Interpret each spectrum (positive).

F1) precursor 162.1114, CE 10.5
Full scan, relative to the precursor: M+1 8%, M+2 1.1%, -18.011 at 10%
102.089 8
103.037 16 C4H7O3+ (loss of C3H9N)
103.093 1
104.040 1
116.107 2
118.085 2 C5H12NO2+ (loss of C2H4O)
144.055 1
162.111 100 C7H16NO3+ (precursor)
Identity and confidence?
Composition C7H16NO3+; not identified further. A better scan would help confirm this. (p = 0.98). RT 6.6 min.
Candidates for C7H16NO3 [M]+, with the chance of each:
- Carnitine, C[N+](C)(C)CC(O)CC(=O)O, p=18%
- CC(=O)OC(O)C[N+](C)(C)C (in silico), p=13%
- (2-hydroxy-3-methoxy-3-oxopropyl)-trimethylazanium, COC(=O)C(O)C[N+](C)(C)C, p=9%
- none of these, p=60%

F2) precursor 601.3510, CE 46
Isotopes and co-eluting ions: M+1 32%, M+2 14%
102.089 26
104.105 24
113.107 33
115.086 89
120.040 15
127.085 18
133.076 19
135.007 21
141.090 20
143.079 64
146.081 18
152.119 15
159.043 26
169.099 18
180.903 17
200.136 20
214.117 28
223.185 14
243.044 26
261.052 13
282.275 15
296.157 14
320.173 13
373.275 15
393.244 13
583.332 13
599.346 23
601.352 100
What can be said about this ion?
Low-mass fragments fit 169.099 C13H13+, 141.090 C8H13O2+, 115.086 C5H11N2O+, 113.107 C6H13N2+. RT 6.9 min.

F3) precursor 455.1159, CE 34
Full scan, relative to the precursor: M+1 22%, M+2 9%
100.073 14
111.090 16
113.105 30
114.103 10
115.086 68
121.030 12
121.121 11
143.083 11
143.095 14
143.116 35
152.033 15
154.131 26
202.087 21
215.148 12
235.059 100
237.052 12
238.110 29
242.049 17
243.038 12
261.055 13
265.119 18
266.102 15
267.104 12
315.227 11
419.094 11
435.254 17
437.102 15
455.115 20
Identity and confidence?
Mass differences fit 2 H2O to 419.094. Low-mass fragments fit 115.086 C5H11N2O+. RT 7.0 min.

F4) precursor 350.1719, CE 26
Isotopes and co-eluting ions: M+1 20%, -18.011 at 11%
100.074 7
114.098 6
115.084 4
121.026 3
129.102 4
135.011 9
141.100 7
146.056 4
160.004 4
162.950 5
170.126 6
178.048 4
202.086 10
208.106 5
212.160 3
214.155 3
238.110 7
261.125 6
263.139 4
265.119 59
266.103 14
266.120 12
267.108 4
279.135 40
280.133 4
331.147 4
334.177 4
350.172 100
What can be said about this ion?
Probably not a sample metabolite as such: iron adduct ion, FeC15H34O5+. (p = 0.57). RT 7.1 min.

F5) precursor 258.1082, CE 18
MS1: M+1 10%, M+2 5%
104.106 100 C5H14NO+ (loss of C3H7O5P)
105.104 3
124.954 1
124.998 22 C2H6O4P+ (loss of C6H15NO2)
125.103 1
126.001 1
127.091 1
139.107 1
140.115 1
143.053 3
155.080 2
159.064 1
166.059 7
172.131 1
184.071 19 C5H15NO4P+ (loss of C3H6O2)
194.126 2
212.127 1
214.199 1
215.086 2
221.021 2
223.082 1
228.161 1
258.108 4 C8H21NO6P+ (precursor)
Which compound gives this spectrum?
Composition C8H21NO6P+; not identified further. A better scan would help confirm this. (p = 0.98). RT 7.2 min.

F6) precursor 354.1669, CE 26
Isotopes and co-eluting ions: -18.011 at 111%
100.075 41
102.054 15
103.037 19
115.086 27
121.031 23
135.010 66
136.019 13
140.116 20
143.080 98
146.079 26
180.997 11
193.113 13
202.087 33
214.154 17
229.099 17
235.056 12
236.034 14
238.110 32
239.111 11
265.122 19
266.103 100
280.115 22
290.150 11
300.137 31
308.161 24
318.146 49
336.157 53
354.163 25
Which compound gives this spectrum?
Mass differences fit 2 H2O to 318.146, CH2O2 to 308.161, CH2O2 + H2O to 290.150. Low-mass fragments fit 143.080 C6H11N2O2+, 115.086 C5H11N2O+, 102.054 C4H8NO2+, 100.075 C5H10NO+. RT 7.3 min.

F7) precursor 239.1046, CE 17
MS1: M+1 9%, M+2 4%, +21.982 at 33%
100.076 2 C5H10NO+ (loss of C3H9NO3S)
101.071 1
102.091 3 C5H12NO+ (loss of C3H7NO3S)
112.098 8
113.106 3 C6H13N2+ (loss of C2H6O4S)
115.086 1
120.009 1
128.092 3
130.094 1
131.117 27 C6H15N2O+ (loss of C2H4O3S)
132.120 1
134.024 1
139.085 1
141.135 1
143.117 3 C7H15N2O+ (loss of CH4O3S)
144.120 1
152.035 9 C4H10NO3S+ (loss of C4H9NO)
159.047 1
166.049 1
167.055 1
179.058 1
182.952 1
183.168 1
192.052 1
195.078 1 C6H15N2O3S+ (loss of C2H4O)
220.969 1
237.089 1
239.104 100 C8H19N2O4S+ (precursor)
Best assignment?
[M+H]+ of C8H18N2O4S; a weak lead is 4-(2-Hydroxyethyl)-1-piperazineethanesulfonic acid, O=S(=O)(O)CCN1CCN(CCO)CC1 or something close to it. Class: Diazinanes. (p = 0.70). RT 7.3 min.
Candidates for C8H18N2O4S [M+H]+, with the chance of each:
- 4-(2-Hydroxyethyl)-1-piperazineethanesulfonic acid, O=S(=O)(O)CCN1CCN(CCO)CC1, p=42%
- none of these, p=58%

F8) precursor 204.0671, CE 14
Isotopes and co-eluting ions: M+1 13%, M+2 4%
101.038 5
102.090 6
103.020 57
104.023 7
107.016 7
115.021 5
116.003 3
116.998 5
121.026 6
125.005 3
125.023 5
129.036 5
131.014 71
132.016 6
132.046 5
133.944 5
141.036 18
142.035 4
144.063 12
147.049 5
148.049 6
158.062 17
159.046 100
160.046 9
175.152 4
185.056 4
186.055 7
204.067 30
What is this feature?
Mass differences fit CH3NO to 159.046, CH2O2 to 158.062. RT 7.6 min.

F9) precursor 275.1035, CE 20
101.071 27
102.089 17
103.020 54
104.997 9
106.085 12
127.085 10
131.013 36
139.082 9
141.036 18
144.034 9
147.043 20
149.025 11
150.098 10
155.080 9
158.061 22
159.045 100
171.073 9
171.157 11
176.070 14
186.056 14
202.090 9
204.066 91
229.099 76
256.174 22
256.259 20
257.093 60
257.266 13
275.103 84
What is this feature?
Mass differences fit H2O to 257.093, CH2O2 to 229.099. Low-mass fragments fit 155.080 C7H11N2O2+, 127.085 C6H11N2O+, 106.085 C4H12NO2+. RT 7.8 min.

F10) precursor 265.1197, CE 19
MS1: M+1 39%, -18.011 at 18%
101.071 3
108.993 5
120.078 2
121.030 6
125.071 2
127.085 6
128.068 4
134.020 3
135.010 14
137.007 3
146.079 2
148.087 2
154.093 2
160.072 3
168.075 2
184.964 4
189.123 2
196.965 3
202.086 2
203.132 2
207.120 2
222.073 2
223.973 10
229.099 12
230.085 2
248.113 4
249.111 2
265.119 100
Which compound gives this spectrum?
Mass differences fit 2 H2O to 229.099. Low-mass fragments fit 146.079 C6H12NO3+, 127.085 C6H11N2O+. RT 7.8 min.

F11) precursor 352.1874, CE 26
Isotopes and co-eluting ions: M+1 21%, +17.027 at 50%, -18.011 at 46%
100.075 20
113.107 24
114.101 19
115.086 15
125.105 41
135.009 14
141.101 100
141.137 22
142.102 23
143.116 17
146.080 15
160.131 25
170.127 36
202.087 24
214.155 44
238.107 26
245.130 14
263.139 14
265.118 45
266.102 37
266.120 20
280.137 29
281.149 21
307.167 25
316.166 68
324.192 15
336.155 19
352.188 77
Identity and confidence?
Formula candidates: C14H30N3O5S+, score 0.12. Mass differences fit CO to 324.192, 2 H2O to 316.166. Low-mass fragments fit 170.127 C8H16N3O+, 143.116 C7H15N2O+, 141.101 C7H13N2O+, 115.086 C5H11N2O+, 100.075 C5H10NO+. RT 8.2 min.

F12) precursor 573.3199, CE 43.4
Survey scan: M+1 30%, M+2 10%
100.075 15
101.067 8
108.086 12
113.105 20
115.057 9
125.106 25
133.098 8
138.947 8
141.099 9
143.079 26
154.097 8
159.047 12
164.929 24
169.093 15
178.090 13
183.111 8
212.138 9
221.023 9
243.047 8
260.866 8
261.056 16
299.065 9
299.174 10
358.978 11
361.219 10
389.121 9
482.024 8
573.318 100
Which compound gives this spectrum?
Low-mass fragments fit 125.106 C7H13N2+, 100.075 C5H10NO+. RT 8.3 min.

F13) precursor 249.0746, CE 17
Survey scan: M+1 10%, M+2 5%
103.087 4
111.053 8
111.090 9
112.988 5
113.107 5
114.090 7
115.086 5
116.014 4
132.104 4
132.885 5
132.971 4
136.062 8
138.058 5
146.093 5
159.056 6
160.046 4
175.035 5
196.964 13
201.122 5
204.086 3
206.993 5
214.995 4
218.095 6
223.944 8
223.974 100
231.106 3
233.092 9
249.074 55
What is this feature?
Low-mass fragments fit 115.086 C5H11N2O+, 114.090 C6H12NO+, 113.107 C6H13N2+, 111.090 C6H11N2+. RT 8.6 min.

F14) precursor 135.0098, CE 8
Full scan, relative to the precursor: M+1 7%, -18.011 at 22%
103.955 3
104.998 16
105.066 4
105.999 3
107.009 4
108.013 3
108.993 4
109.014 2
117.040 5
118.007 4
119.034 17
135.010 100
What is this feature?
Mass differences fit CH2O to 104.998. RT 8.7 min.

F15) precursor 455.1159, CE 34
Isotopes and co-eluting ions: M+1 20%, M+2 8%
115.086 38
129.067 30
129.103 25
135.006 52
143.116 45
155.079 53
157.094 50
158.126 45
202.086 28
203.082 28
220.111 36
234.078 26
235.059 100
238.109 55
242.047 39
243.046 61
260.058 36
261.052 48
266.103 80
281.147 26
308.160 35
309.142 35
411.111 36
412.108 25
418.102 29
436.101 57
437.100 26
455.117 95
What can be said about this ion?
Low-mass fragments fit 115.086 C5H11N2O+. RT 8.7 min.

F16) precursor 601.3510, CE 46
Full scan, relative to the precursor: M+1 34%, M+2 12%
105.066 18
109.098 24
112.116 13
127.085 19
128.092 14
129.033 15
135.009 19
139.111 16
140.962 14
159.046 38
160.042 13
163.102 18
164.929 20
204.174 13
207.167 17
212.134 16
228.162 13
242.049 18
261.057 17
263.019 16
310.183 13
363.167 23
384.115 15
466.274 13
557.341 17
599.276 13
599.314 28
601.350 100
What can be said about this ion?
Low-mass fragments fit 127.085 C6H11N2O+. RT 8.8 min.

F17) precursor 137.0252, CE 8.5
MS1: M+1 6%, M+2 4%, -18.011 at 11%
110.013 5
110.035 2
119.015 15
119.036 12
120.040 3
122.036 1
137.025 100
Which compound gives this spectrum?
Mass differences fit H2O to 119.015, HCN to 110.013. RT 8.9 min.

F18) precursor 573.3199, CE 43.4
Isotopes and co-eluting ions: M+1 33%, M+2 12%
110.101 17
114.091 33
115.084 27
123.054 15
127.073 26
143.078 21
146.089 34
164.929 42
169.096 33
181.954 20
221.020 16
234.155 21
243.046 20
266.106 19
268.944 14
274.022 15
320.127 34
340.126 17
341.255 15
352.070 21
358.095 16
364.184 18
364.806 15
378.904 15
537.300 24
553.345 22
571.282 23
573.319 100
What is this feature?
Low-mass fragments fit 123.054 C6H7N2O+, 114.091 C6H12NO+. RT 9.3 min.

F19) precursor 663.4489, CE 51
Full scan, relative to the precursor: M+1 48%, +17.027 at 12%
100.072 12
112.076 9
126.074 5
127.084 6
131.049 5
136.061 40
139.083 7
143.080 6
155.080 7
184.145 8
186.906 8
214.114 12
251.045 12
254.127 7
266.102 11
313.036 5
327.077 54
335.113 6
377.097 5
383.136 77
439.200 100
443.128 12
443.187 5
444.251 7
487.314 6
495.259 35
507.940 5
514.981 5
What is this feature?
Composition C42H64O4P+; not identified further. Much of the strong signal is not assigned to this ion. RT 9.3 min.

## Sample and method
Source: Homo sapiens
MS platform: Agilent 6550 QTOF
Method: HILIC positive mode
Clinical group: unexplained infertility
Material: follicular fluid
This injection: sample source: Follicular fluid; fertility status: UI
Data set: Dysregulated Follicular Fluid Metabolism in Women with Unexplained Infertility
